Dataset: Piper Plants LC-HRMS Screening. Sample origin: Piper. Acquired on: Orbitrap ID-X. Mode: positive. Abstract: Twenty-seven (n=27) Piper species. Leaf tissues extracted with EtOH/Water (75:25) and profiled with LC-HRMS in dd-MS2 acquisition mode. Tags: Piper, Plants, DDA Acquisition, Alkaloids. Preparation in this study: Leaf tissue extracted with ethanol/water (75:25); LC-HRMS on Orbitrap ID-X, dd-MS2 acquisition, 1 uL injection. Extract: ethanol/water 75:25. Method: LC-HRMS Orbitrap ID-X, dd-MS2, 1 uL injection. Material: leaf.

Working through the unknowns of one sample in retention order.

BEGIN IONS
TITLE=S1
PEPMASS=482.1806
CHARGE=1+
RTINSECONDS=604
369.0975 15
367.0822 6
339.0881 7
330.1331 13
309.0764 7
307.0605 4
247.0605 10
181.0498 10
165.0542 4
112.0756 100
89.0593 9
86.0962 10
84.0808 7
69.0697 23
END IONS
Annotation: By mass alone: 112.0756 C6H10NO+, 89.0593 C4H9O2+, 86.0962 C5H12N+, 84.0808 C5H10N+, 69.0697 C5H9+.

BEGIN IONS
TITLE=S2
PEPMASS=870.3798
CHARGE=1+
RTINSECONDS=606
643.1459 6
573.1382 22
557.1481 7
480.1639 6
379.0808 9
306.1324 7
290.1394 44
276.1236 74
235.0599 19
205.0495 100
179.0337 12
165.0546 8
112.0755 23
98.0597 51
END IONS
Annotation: By mass alone: 112.0755 C6H10NO+, 98.0597 C5H8NO+.

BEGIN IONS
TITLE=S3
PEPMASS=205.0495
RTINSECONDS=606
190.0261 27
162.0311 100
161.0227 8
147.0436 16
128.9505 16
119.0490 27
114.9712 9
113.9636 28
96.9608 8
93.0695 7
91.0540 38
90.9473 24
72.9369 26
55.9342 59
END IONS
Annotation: Ion formula probably C11H9O4+. Possibly formed in the source.
Peak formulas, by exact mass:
  91.0540 = C7H7+
  119.0490 = C8H7O+ (loss of C3H2O3)
  147.0436 = C9H7O2+ (loss of C2H2O2)
  161.0227 = C9H5O3+ (loss of C2H4O)
  162.0311 = C9H6O3+•
  190.0261 = C10H6O4+•

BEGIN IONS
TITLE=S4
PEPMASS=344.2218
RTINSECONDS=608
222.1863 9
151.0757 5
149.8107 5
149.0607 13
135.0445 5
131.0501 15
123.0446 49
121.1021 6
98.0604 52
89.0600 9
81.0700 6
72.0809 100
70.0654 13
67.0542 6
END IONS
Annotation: Ion formula probably C21H30NO3+.
Peak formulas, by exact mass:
  67.0542 = C5H7+
  70.0654 = C4H8N+
  72.0809 = C4H10N+
  81.0700 = C6H9+
  98.0604 = C5H8NO+
  123.0446 = C7H7O2+
  135.0445 = C8H7O2+
  151.0757 = C9H11O2+
Ranked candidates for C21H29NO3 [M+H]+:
  O=C(CCCCCCCC=Cc1ccc2c(c1)OCO2)N1CCCC1 (16%)
  O=C(CCC=CCCCCC=Cc1ccc(O)c(O)c1)N1CCCC1 (in silico) (4%)
  other (80%)

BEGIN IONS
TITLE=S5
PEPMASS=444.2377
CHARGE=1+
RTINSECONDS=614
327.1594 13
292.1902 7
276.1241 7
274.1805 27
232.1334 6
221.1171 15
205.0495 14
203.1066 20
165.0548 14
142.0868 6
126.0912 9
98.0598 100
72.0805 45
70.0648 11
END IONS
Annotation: Ion formula probably C25H34NO6+.
Peak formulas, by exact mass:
  70.0648 = C4H8N+
  72.0805 = C4H10N+
  98.0598 = C5H8NO+
  126.0912 = C7H12NO+
  142.0868 = C7H12NO2+
  165.0548 = C9H9O3+
  203.1066 = C13H15O2+
  205.0495 = C11H9O4+
  221.1171 = C13H17O3+
  232.1334 = C14H18NO2+
  274.1805 = C17H24NO2+
  292.1902 = C17H26NO3+
  327.1594 = C20H23O4+

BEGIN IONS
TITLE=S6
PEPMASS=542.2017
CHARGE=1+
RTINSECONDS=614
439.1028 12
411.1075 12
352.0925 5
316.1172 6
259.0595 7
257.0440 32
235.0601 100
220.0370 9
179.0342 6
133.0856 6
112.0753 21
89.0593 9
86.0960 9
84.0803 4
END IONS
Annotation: Candidate ion formulas, none certain: C28H32NO10+ 0.86. Assuming C28H32NO10+: fragment formulas: 439.1028 C23H19O9+, 411.1075 C22H19O8+, 316.1172 C17H18NO5+, 259.0595 C14H11O5+, 257.0440 C14H9O5+, 235.0601 C12H11O5+, 179.0342 C9H7O4+, 133.0856 C6H13O3+, 112.0753 C6H10NO+, 89.0593 C4H9O2+, 86.0960 C5H12N+, 84.0803 C5H10N+.

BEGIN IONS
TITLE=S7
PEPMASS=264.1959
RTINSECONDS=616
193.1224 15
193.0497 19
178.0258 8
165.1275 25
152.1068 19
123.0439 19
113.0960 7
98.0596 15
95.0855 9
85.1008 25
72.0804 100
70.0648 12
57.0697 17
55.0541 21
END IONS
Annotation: A weak lead: FA 12:3;O amide of pyrrolidine, C16H25NO2, [M+H]+.
Peak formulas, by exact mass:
  55.0541 = C4H7+
  57.0697 = C4H9+
  70.0648 = C4H8N+
  72.0804 = C4H10N+
  85.1008 = C6H13+
  95.0855 = C7H11+
  98.0596 = C5H8NO+
  113.0960 = C7H13O+
  123.0439 = C7H7O2+
  152.1068 = C9H14NO+
  165.1275 = C11H17O+ (loss of C5H9NO)
  193.1224 = C12H17O2+ (loss of C4H9N)

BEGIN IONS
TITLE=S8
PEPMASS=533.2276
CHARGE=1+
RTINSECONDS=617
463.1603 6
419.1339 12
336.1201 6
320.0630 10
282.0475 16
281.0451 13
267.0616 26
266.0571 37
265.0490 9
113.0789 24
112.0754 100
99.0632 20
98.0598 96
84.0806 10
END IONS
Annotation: By mass alone: 112.0754 C6H10NO+, 98.0598 C5H8NO+, 84.0806 C5H10N+. Candidate ion formulas, none certain: C30H33N2O7+ 0.13.

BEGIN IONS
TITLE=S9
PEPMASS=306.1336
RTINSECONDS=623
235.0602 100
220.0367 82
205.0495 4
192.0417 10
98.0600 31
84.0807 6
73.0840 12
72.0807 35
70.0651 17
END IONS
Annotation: Tentatively COc1c(C=CC(=O)N2CCCC2)cc2c(c1OC)OCO2 or a related isomer (C16H19NO5, [M+H]+).
Peak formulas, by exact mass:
  70.0651 = C4H8N+
  72.0807 = C4H10N+
  84.0807 = C5H10N+
  98.0600 = C5H8NO+
  192.0417 = C10H8O4+•
  205.0495 = C11H9O4+
  220.0367 = C11H8O5+•
  235.0602 = C12H11O5+ (loss of C4H9N)
Ranked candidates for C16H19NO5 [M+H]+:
  COc1c(C=CC(=O)N2CCCC2)cc2c(c1OC)OCO2 (28%)
  COc1cc(C=CC(=O)N2CCCC2)c(OC)c2c1OCO2 (28%)
  other (44%)

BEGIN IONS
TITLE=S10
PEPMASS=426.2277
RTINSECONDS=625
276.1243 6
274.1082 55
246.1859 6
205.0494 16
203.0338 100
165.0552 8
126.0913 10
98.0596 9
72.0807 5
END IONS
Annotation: By mass alone: 126.0913 C7H12NO+, 98.0596 C5H8NO+.

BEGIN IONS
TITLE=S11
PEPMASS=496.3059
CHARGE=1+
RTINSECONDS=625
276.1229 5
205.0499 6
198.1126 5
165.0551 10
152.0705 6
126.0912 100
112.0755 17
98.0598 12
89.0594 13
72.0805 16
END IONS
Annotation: Candidate ion formulas, none certain: C30H42NO5+ 0.88. Assuming C30H42NO5+: fragment formulas: 276.1229 C15H18NO4+, 205.0499 C11H9O4+, 198.1126 C10H16NO3+, 165.0551 C9H9O3+, 152.0705 C8H10NO2+, 126.0912 C7H12NO+, 112.0755 C6H10NO+, 98.0598 C5H8NO+, 72.0805 C4H10N+.

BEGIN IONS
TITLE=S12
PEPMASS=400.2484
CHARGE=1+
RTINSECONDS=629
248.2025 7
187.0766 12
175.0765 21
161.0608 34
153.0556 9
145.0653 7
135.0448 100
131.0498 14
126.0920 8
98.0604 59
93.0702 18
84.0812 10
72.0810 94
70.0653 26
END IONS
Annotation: By mass alone: 98.0604 C5H8NO+, 93.0702 C7H9+, 84.0812 C5H10N+, 72.0810 C4H10N+, 70.0653 C4H8N+.

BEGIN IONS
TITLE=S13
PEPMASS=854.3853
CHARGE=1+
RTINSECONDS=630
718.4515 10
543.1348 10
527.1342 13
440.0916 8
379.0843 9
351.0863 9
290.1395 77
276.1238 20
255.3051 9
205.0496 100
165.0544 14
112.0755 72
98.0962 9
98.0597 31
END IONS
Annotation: By mass alone: 112.0755 C6H10NO+, 98.0962 C6H12N+, 98.0597 C5H8NO+.

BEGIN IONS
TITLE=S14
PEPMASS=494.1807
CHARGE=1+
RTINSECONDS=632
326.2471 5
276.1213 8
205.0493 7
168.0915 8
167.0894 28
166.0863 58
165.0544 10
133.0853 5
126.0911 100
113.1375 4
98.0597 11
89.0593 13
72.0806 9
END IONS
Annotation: By mass alone: 166.0863 C9H12NO2+, 126.0911 C7H12NO+, 98.0597 C5H8NO+, 89.0593 C4H9O2+, 72.0806 C4H10N+.

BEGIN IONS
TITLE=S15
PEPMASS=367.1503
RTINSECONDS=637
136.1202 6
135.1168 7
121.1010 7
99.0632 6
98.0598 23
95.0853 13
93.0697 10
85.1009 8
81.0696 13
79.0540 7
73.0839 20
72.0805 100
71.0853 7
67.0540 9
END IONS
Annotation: Ion formula probably C17H23N2O7+. The call may need more than this one scan.
Peak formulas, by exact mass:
  67.0540 = C5H7+
  71.0853 = C5H11+
  72.0805 = C4H10N+
  79.0540 = C6H7+
  81.0696 = C6H9+
  85.1009 = C6H13+
  93.0697 = C7H9+
  95.0853 = C7H11+
  98.0598 = C5H8NO+
  121.1010 = C9H13+
  135.1168 = C10H15+

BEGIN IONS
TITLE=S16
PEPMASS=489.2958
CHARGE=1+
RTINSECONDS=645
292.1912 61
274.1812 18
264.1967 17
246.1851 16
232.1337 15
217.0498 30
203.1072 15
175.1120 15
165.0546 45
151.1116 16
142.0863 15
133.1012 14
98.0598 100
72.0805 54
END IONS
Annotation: By mass alone: 151.1116 C10H15O+, 142.0863 C7H12NO2+, 133.1012 C10H13+, 98.0598 C5H8NO+, 72.0805 C4H10N+.

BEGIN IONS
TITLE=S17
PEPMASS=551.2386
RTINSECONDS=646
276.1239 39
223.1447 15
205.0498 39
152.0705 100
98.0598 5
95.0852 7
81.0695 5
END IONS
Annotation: Ion formula probably C30H35N2O8+.
Peak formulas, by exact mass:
  81.0695 = C6H9+
  95.0852 = C7H11+
  98.0598 = C5H8NO+
  152.0705 = C8H10NO2+
  205.0498 = C11H9O4+

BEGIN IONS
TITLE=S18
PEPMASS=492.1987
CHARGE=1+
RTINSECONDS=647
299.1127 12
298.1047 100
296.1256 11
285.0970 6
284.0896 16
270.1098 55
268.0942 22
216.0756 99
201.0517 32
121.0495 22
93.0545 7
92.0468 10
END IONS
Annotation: By mass alone: 121.0495 C4H9O4+, 93.0545 C3H9O3+. Candidate ion formulas, none certain: C26H31NNaO7+ 0.31.

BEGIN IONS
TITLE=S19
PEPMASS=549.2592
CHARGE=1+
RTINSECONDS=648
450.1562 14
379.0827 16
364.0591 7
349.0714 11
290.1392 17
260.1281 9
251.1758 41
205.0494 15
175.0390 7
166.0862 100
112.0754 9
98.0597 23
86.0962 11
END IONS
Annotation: By mass alone: 166.0862 C9H12NO2+, 112.0754 C6H10NO+, 98.0597 C5H8NO+, 86.0962 C5H12N+.

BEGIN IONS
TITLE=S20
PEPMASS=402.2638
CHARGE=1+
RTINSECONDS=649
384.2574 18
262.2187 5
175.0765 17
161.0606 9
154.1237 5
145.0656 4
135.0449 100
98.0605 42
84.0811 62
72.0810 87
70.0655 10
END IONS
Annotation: By mass alone: 84.0811 C5H10N+, 72.0810 C4H10N+, 70.0655 C4H8N+.

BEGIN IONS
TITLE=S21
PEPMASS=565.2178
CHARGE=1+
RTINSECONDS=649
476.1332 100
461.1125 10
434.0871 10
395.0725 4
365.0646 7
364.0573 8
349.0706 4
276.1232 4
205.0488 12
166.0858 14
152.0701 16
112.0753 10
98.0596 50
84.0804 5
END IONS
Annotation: By mass alone: 152.0701 C8H10NO2+, 112.0753 C6H10NO+, 98.0596 C5H8NO+, 84.0804 C5H10N+. Candidate ion formulas, none certain: C30H33N2O9+ 0.31.

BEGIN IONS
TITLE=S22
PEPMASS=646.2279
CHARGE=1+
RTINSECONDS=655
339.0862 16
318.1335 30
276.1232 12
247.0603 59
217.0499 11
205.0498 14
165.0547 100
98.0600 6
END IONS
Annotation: Candidate ion formulas, none certain: C35H36NO11+ 0.53. Assuming C35H36NO11+: assigned ions: 339.0862 C19H15O6+, 318.1335 C17H20NO5+, 276.1232 C15H18NO4+, 247.0603 C13H11O5+, 217.0499 C12H9O4+, 205.0498 C11H9O4+, 165.0547 C9H9O3+, 98.0600 C5H8NO+.

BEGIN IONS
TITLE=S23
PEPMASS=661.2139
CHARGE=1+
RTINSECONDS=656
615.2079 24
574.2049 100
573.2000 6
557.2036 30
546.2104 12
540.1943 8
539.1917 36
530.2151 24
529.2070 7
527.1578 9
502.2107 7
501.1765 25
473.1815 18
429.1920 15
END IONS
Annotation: Mass differences fit CH2O2 to 615.2079. Candidate ion formulas, none certain: C33H33N4O11+ 0.11.

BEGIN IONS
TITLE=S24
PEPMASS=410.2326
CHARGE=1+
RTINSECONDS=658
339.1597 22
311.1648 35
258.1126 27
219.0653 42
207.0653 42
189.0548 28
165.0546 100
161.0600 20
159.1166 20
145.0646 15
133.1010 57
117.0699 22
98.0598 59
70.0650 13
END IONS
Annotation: C25H32NO4+; most likely C25H31NO4 as [M+H]+. No structure assigned.
Peak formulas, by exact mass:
  70.0650 = C4H8N+
  98.0598 = C5H8NO+
  117.0699 = C9H9+
  133.1010 = C10H13+
  145.0646 = C10H9O+
  159.1166 = C12H15+
  161.0600 = C10H9O2+
  165.0546 = C9H9O3+
  189.0548 = C11H9O3+
  207.0653 = C11H11O4+
  219.0653 = C12H11O4+
  258.1126 = C15H16NO3+
  311.1648 = C20H23O3+ (loss of C5H9NO)
  339.1597 = C21H23O4+ (loss of C4H9N)

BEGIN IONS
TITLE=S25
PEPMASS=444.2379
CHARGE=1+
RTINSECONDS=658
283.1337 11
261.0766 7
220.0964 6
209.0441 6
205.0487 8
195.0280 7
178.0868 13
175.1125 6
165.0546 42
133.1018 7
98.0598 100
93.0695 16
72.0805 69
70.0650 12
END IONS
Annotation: C25H34NO6+; most likely C25H33NO6 as [M+H]+. No structure assigned.
Peak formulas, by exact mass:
  70.0650 = C4H8N+
  72.0805 = C4H10N+
  93.0695 = C7H9+
  98.0598 = C5H8NO+
  133.1018 = C10H13+
  165.0546 = C9H9O3+
  178.0868 = C10H12NO2+
  195.0280 = C9H7O5+
  205.0487 = C11H9O4+
  209.0441 = C10H9O5+
  220.0964 = C12H14NO3+

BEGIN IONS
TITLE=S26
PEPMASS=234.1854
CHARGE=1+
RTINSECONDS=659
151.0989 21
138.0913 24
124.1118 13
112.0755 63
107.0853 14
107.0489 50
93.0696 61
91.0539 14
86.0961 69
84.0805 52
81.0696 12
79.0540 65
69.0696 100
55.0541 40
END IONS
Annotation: A weak lead: FA 10:3 amide of piperidine, C15H23NO, [M+H]+.
Peak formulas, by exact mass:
  55.0541 = C4H7+
  69.0696 = C5H9+
  79.0540 = C6H7+
  81.0696 = C6H9+
  84.0805 = C5H10N+
  86.0961 = C5H12N+
  91.0539 = C7H7+
  93.0696 = C7H9+
  107.0489 = C7H7O+
  107.0853 = C8H11+
  112.0755 = C6H10NO+
  124.1118 = C8H14N+
  138.0913 = C8H12NO+ (loss of C7H12)
  151.0989 = C9H13NO+•

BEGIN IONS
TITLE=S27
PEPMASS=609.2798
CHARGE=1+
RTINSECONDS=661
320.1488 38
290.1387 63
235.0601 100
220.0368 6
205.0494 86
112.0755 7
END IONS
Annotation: By mass alone: 112.0755 C6H10NO+. Candidate ion formulas, none certain: C33H41N2O9+ 0.13.

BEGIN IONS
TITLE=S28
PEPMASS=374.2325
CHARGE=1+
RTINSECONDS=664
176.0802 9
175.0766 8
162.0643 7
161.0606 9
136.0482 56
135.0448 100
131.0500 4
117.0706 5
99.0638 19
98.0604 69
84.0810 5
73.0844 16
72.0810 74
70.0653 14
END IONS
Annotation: By mass alone: 98.0604 C5H8NO+, 84.0810 C5H10N+, 72.0810 C4H10N+, 70.0653 C4H8N+.

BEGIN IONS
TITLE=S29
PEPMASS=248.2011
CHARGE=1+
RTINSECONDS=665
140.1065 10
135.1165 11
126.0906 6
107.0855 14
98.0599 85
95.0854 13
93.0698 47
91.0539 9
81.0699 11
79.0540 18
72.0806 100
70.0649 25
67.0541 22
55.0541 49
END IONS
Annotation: C16H26NO+; most likely C16H25NO as [M+H]+. No structure assigned.
Peak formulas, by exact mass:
  55.0541 = C4H7+
  67.0541 = C5H7+
  70.0649 = C4H8N+
  72.0806 = C4H10N+
  79.0540 = C6H7+
  81.0699 = C6H9+
  91.0539 = C7H7+
  93.0698 = C7H9+
  95.0854 = C7H11+
  98.0599 = C5H8NO+
  107.0855 = C8H11+
  126.0906 = C7H12NO+
  135.1165 = C10H15+
  140.1065 = C8H14NO+
